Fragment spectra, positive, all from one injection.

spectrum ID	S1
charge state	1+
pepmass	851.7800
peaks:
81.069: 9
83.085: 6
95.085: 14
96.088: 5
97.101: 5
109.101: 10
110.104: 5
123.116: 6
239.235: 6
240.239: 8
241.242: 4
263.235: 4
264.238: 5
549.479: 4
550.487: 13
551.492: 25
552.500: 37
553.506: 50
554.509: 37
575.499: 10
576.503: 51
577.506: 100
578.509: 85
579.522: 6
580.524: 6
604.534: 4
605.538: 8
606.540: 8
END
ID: Tentative composition C52H103N2O6+. Another ion of the same compound would help confirm this. Elutes at 14.8 min. Energy setting: 27.

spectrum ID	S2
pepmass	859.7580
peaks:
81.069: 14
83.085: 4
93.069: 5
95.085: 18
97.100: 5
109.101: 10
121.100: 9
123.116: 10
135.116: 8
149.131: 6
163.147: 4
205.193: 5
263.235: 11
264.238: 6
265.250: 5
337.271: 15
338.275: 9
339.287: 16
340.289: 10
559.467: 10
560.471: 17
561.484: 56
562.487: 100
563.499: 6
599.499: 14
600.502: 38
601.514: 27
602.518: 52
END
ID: Ion formula C54H100NO6+; adduct and structure open. The selected precursor is its M+1 isotope peak. Elutes at 14.8 min. Energy setting: 27.

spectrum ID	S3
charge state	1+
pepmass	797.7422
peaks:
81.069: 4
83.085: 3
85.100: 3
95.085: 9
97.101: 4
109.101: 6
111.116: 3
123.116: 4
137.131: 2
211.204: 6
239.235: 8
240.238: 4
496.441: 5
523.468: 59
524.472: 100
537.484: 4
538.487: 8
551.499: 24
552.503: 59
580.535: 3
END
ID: Tentative composition C49H98NO6+. The selected precursor is its M+1 isotope peak. Elutes at 14.8 min. Energy setting: 27.

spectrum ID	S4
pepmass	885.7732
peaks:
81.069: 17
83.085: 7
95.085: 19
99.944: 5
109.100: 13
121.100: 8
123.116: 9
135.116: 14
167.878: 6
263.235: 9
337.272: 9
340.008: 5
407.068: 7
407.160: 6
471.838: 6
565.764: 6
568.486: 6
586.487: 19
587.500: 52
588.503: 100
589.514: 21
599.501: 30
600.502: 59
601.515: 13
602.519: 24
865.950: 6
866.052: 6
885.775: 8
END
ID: Ion formula C56H102NO6+; adduct and structure open. The selected precursor is its M+1 isotope peak. Elutes at 14.8 min. Energy setting: 27.

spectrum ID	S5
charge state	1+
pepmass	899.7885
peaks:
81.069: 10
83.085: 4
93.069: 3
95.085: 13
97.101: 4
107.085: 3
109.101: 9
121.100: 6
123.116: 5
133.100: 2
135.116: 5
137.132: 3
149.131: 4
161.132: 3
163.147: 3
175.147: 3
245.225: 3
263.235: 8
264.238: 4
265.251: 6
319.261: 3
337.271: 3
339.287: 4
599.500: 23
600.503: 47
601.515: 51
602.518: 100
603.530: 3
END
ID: Ion formula C57H104NO6+; adduct and structure open. The selected precursor is its M+1 isotope peak. Elutes at 14.9 min. Energy setting: 27.

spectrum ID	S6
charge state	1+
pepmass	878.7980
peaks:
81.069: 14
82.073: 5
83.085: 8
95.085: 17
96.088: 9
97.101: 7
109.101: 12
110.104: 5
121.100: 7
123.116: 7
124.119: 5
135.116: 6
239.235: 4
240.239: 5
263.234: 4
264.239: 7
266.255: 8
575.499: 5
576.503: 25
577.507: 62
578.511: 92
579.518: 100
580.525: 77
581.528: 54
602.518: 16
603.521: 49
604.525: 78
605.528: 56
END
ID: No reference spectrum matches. No confident formula. Small ions: 135.116 C10H15+, 123.116 C9H15+, 121.100 C9H13+, 109.101 C8H13+, 97.101 C7H13+, 95.085 C7H11+, 83.085 C6H11+, 81.069 C6H9+. Elutes at 14.9 min. Energy setting: 27.

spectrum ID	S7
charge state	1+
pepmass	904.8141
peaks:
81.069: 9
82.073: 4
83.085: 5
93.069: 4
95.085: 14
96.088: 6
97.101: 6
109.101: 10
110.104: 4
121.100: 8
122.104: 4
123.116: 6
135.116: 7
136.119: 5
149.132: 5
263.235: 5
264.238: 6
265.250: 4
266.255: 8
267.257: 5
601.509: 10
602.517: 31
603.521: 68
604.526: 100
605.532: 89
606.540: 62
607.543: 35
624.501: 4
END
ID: Tentative composition C57H108NO6+. The selected precursor is its M+2 isotope peak. Elutes at 14.9 min. Energy setting: 27.

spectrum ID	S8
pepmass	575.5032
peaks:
81.069: 16 (C6H9+)
83.085: 8 (C6H11+)
85.101: 5 (C6H13+)
93.069: 3 (C7H9+)
95.085: 24 (C7H11+)
97.101: 6 (C7H13+)
105.069: 2 (C8H9+)
107.085: 4 (C8H11+)
109.101: 15 (C8H13+)
111.116: 2 (C8H15+)
121.100: 6 (C9H13+)
123.116: 13 (C9H15+)
125.131: 2 (C9H17+)
133.100: 4 (C10H13+)
135.115: 4 (C10H15+)
137.132: 5 (C10H17+)
147.116: 2 (C11H15+)
149.131: 3 (C11H17+)
151.147: 2 (C11H19+)
161.131: 3 (C12H17+)
163.147: 3 (C12H19+)
175.147: 2 (C13H19+)
177.162: 2 (C13H21+)
239.235: 6 (C16H31O+)
245.224: 4
263.235: 12 (C18H31O+)
313.271: 3
575.499: 100 (precursor)
END
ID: Ion formula C37H67O4+; adduct and structure open. Class: Glycerolipids. This scan alone may not settle the call. Estimated probability 0.97. Elutes at 14.9 min. Energy setting: 27.

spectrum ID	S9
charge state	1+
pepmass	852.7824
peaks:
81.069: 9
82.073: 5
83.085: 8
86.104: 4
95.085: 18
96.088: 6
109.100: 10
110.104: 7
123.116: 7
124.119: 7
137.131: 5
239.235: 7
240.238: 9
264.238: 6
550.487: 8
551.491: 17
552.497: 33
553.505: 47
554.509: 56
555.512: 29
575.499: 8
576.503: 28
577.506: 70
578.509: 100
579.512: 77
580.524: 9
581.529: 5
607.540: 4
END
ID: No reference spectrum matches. No confident formula. Small ions: 137.131 C10H17+, 123.116 C9H15+, 109.100 C8H13+, 95.085 C7H11+, 83.085 C6H11+, 81.069 C6H9+. Elutes at 14.9 min. Energy setting: 27.

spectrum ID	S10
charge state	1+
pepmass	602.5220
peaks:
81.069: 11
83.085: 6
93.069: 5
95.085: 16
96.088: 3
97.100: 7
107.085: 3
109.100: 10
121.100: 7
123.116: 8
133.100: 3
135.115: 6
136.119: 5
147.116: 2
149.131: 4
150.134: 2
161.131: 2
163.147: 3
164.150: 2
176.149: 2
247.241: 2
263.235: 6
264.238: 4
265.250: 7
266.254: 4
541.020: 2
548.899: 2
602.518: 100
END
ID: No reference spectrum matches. No confident formula. Small ions: 163.147 C12H19+, 161.131 C12H17+, 147.116 C11H15+, 135.115 C10H15+, 123.116 C9H15+, 121.100 C9H13+, 109.100 C8H13+, 107.085 C8H11+, 97.100 C7H13+, 95.085 C7H11+, 93.069 C7H9+, 83.085 C6H11+, 81.069 C6H9+. Elutes at 14.9 min. Energy setting: 27.

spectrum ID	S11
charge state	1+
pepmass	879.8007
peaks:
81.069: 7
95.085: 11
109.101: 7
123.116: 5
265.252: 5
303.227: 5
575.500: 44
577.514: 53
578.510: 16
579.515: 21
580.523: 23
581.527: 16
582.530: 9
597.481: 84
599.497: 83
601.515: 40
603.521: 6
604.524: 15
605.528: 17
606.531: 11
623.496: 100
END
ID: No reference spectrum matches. No confident formula. Small ions: 123.116 C9H15+, 109.101 C8H13+, 95.085 C7H11+, 81.069 C6H9+. The spectrum may be mixed. Elutes at 14.9 min. Energy setting: 27.

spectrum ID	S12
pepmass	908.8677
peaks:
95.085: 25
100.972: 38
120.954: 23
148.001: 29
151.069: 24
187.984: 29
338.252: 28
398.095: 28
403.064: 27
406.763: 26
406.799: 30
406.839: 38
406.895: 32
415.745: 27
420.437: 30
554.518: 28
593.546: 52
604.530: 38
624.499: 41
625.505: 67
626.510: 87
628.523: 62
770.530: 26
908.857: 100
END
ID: Tentative composition C57H114NO6+. This scan alone may not settle the call. Elutes at 14.9 min. Energy setting: 27.

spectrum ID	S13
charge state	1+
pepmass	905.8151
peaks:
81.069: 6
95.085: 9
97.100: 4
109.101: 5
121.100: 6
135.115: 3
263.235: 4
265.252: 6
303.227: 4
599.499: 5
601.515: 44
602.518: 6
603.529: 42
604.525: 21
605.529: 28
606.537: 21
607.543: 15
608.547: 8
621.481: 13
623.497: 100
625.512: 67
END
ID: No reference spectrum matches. No confident formula. Small ions: 121.100 C9H13+, 109.101 C8H13+, 95.085 C7H11+, 81.069 C6H9+. The spectrum may be mixed. Elutes at 14.9 min. Energy setting: 27.

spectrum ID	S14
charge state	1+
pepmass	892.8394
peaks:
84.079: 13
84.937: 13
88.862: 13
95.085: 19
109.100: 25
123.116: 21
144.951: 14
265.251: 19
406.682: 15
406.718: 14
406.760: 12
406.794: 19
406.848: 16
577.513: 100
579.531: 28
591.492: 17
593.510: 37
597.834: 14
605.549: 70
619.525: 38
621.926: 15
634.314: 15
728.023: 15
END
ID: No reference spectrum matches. No confident formula. Small ions: 123.116 C9H15+, 109.100 C8H13+, 95.085 C7H11+. Elutes at 14.9 min. Energy setting: 27.

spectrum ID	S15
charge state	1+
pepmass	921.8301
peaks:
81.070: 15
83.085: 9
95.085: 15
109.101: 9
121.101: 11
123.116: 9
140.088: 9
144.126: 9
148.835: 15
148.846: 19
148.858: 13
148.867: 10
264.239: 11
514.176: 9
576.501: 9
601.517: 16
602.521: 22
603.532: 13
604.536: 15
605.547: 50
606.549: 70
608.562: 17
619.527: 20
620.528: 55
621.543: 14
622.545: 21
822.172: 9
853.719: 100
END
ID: Ion formula C57H110NO7+; adduct and structure open. The selected precursor is its M+1 isotope peak. The spectrum may be mixed. Elutes at 14.9 min. Energy setting: 27.

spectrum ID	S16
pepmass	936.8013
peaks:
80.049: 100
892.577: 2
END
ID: Tentative composition C60H106NO6+. Estimated probability 0.82. Elutes at 14.9 min. Energy setting: 27.

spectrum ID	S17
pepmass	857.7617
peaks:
81.069: 11 (C6H9+)
95.085: 13 (C7H11+)
97.101: 7 (C7H13+)
109.100: 10 (C8H13+)
121.100: 9 (C9H13+)
121.997: 7
124.918: 7
137.131: 10 (C10H17+)
149.131: 10 (C11H17+)
177.164: 7 (C13H21+)
184.072: 28 (C9H12O4+•)
197.107: 9
213.043: 7
239.236: 9 (C16H31O+)
313.271: 32 (C19H37O3+)
355.690: 7
407.221: 8
447.413: 7
509.468: 10 (C36H61O+)
527.478: 30 (C36H63O2+)
545.488: 20 (C36H65O3+)
575.500: 22 (C37H67O4+)
577.515: 21 (C37H69O4+)
601.515: 100 (C39H69O4+)
764.307: 8
853.861: 7
857.750: 49 (precursor)
END
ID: Tentative composition C55H101O6+. Elutes at 14.9 min. Energy setting: 27.

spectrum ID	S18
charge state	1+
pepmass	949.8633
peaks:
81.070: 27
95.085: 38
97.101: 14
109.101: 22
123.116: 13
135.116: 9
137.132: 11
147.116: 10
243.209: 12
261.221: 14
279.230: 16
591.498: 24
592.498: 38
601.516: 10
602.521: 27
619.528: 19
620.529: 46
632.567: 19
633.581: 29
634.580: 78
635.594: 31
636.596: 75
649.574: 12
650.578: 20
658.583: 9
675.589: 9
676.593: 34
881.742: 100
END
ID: Tentative composition C59H114NO7+. The selected precursor is its M+1 isotope peak. Elutes at 14.9 min. Energy setting: 27.

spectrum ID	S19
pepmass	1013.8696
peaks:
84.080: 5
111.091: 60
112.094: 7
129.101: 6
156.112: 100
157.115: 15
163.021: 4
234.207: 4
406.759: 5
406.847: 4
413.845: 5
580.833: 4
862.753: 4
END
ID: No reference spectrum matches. No confident formula. Small ions: 156.112 C7H14N3O+, 129.101 C6H13N2O+, 111.091 C6H11N2+, 84.080 C5H10N+. Elutes at 14.9 min. Energy setting: 27.

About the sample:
Sample origin: Helicoverpa armigera
Mass spectrometer: Thermo Fusion Tribrid Orbitrap
Run details: time: early response (0.5-6 h); method: positive mode; treatment: artificial diet (control); medium: artificial diet; material: whole larvae; chromatography: Reversed phase; ACQUITY UPLC HSS T3 (100 x 2.1mm,1.8um)
Dataset: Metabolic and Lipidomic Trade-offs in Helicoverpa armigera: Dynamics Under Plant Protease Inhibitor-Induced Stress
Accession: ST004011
